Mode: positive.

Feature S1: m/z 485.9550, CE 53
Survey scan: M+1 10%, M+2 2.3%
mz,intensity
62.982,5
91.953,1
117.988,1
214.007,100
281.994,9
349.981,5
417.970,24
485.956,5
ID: Probably not a sample metabolite as such: salt cluster ion, C9H11NO12Na7+. Confidence 0.78. RT = 704 s

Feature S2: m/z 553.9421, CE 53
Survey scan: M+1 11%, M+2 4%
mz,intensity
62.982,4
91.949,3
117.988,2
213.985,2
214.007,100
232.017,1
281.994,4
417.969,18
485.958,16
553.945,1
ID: Probably not a sample metabolite as such: salt cluster ion, C10H12NO14Na8+. Confidence 0.86. RT = 704 s

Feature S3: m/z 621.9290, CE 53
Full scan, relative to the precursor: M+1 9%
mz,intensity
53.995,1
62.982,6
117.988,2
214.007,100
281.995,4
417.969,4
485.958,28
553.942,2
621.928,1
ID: Probably not a sample metabolite as such: salt cluster ion, C11H13NO16Na9+. Confidence 0.83. RT = 704 s

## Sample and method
Source: Rattus norvegicus
Instrument: Thermo Q Exactive Orbitrap
Treatment: vehicle (saline)
Time: 3 weeks treatment
Health: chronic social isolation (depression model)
Material: serum
Run details: chromatography: HILIC; SeQuant ZIC-HILIC (150 x 2.1mm,5um); group: Chronic social isolation
Study: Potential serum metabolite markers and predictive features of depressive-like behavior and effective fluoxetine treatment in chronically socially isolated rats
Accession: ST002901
